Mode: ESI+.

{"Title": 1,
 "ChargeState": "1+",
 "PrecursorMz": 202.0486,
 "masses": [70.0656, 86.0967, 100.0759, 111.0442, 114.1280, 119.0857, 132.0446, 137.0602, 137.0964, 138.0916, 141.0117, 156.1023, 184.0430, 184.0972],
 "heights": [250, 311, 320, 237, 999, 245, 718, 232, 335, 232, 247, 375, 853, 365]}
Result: Ion formula probably C11H8NO3+. A better scan would help confirm this. Some main peaks are unassigned, so the spectrum may be mixed. Eluted at 1.0 min.

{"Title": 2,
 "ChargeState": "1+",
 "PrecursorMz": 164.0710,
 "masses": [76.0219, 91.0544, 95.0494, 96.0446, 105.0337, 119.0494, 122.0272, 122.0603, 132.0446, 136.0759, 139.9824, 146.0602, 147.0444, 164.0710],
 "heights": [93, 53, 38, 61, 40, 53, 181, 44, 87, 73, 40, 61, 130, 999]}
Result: Ion formula C9H10NO2+; adduct and structure open. Confidence 0.98. Eluted at 1.1 min.
Fragment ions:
  164.0710: precursor
  147.0444: C9H7O2+ (NH3 lost)
  146.0602: C9H8NO+ (H2O lost)
  136.0759: C8H10NO+ (CO lost)
  132.0446: C8H6NO+ (CH4O lost)
  122.0603: C7H8NO+ (C2H2O lost)
  119.0494: C8H7O+ (CH3NO lost)
  105.0337: C7H5O+ (C2H5NO lost)
  96.0446: C5H6NO+ (C4H4O lost)
  95.0494: C6H7O+ (C3H3NO lost)
  91.0544: C7H7+ (C2H3NO2 lost)

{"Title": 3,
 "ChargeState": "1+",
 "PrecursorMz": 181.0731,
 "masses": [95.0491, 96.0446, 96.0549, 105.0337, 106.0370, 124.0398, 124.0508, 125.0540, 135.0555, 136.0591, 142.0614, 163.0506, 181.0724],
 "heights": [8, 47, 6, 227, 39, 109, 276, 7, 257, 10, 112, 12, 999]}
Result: Likely Theophylline, Cn1c(=O)c2[nH]cnc2n(C)c1=O (C7H8N4O2, [M+H]+). Likely class: Imidazopyrimidines. Confidence 0.87. Eluted at 1.1 min.
Structure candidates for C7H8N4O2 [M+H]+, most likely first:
  Theophylline, Cn1c(=O)c2[nH]cnc2n(C)c1=O 87%
  Paraxanthine, Cn1c(O)nc2ncn(C)c2c1=O 3%
  1,9-dimethyl-3H-purine-2,6-dione, Cn1c(=O)[nH]c2c(ncn2C)c1=O 3%
  other 7%
Fragment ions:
  181.0724: precursor
  142.0614: C5H8N3O2+ (C2HN lost)
  124.0508: C5H6N3O+ (C2H3NO lost)
  124.0398: C6H6NO2+ (CH3N3 lost)
  96.0446: C5H6NO+ (C2H3N3O lost)

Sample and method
Organism or sample type: Homo sapiens
Mass spectrometer: Q Exactive
Clinical group: healthy
Material: urine
Method: C18 positive ESI, Q Exactive
Extract: methanol
Dataset: Amerindians UrbanizationGradient
MassIVE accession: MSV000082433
